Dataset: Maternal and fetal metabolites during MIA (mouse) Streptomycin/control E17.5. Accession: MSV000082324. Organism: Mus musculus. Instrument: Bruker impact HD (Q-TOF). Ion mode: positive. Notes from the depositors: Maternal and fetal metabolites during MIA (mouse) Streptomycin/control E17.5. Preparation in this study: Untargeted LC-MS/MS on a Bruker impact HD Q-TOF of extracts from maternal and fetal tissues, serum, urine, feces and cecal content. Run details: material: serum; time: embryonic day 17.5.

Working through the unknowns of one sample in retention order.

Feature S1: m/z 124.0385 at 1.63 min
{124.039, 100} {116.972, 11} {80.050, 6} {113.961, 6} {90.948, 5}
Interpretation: C6H6NO2+; most likely C6H5NO2 as [M+H]+. No structure assigned.

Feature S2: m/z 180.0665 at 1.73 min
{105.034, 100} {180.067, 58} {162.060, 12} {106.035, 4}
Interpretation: The ion is C9H10NO3+. A better scan would help confirm this. (p = 0.95).
Peak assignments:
  105.034 = C7H5O+ (loss of C2H5NO2)
  180.067 = C9H10NO3+ precursor

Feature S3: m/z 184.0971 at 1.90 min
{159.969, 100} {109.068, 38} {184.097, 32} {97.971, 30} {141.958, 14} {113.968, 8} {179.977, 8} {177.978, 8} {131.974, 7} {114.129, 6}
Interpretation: Tentative composition C9H14NO3+. Some main peaks are unassigned, so the spectrum may be mixed.

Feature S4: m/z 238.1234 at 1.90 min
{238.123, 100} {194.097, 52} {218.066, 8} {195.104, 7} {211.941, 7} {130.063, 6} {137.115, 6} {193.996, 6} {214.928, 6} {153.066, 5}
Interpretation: Tentative composition C16H16NO+. (p = 0.61).
Peak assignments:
  194.097 = C14H12N+ (loss of C2H4O)
  238.123 = C16H16NO+ precursor

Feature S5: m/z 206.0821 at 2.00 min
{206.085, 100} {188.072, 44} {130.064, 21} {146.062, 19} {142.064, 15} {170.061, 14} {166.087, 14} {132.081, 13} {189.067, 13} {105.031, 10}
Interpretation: Neutral losses: H2O to 188.072, 2 H2O to 170.061, C2H4O2 to 146.062, C2H2O3 to 132.081. Candidate ion formulas, none certain: C11H12NO3+ (score 0.94, explains 54%). The first would be C11H11NO3 as [M+H]+. If C11H12NO3+: peaks explained: 188.072 C11H10NO2+, 170.061 C11H8NO+, 146.062 C9H8NO+, 142.064 C10H8N+, 132.081 C9H10N+. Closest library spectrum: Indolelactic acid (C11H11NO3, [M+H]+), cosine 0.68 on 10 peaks; too weak to name it.

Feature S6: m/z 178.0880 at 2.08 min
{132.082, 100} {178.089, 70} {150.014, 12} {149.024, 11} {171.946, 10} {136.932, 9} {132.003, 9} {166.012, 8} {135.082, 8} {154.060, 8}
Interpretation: Neutral losses: CH2O2 to 132.082. Candidate ion formulas, none certain: C10H12NO2+ (score 0.24, explains 18%).

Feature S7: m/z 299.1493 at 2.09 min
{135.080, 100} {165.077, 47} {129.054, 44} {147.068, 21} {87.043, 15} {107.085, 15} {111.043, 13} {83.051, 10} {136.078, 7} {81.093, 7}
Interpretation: C15H23O6+; most likely C15H22O6 as [M+H]+. No structure assigned. (p = 0.90).
Possible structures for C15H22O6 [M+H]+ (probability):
  Cc1ccc(C2OCC(O)C(C(O)C(O)CO)O2)cc1C (8%)
  Cc1ccc(C2OC(CO)C(O)C(C(O)CO)O2)cc1C (8%)
  Cc1ccc(C2OCC(O)C(C(O)C(O)CO)O2)c(C)c1 (6%)
  something else (78%)
Peak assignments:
  87.043 = C4H7O2+
  107.085 = C8H11+ (loss of C7H12O6)
  111.043 = C6H7O2+ (loss of C9H16O4)
  129.054 = C6H9O3+ (loss of C9H14O3)
  135.080 = C9H11O+ (loss of C6H12O5)
  165.077 = C6H13O5+ (loss of C9H10O)

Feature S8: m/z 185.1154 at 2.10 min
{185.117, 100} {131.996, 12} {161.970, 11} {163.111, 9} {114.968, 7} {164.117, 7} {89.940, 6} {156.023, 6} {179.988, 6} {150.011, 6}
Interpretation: Not annotated.

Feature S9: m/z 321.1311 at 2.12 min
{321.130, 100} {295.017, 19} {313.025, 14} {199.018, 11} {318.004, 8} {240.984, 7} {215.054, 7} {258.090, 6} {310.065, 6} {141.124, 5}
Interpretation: The ion is C15H22NaO6+. This ion alone may not settle the call.

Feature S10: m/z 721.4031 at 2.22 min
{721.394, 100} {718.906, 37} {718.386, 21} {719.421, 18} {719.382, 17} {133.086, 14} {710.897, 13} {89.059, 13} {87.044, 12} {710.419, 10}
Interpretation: Unassigned.

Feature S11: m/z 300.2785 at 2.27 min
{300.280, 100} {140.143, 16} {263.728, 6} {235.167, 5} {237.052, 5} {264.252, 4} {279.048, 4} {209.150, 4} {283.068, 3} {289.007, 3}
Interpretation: Unassigned.

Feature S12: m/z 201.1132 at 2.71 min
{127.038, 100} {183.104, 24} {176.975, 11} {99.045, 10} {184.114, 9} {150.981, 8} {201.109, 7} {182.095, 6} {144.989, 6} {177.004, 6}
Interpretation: Neutral losses: H2O to 183.104.

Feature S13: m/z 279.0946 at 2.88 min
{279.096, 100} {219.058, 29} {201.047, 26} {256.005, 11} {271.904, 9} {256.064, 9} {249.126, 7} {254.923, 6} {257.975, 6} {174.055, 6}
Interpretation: Tentative composition C18H16OP+. A better scan would help confirm this.

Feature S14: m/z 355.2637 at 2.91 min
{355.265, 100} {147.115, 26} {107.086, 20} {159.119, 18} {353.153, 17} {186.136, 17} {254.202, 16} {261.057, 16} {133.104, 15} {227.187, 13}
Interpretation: Tentative composition C24H35O2+. Some main peaks are unassigned, so the spectrum may be mixed.

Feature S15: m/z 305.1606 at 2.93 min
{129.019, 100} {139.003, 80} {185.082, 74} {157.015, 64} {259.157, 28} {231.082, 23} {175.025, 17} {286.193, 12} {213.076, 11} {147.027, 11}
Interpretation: Neutral losses: CH2O2 to 259.157.
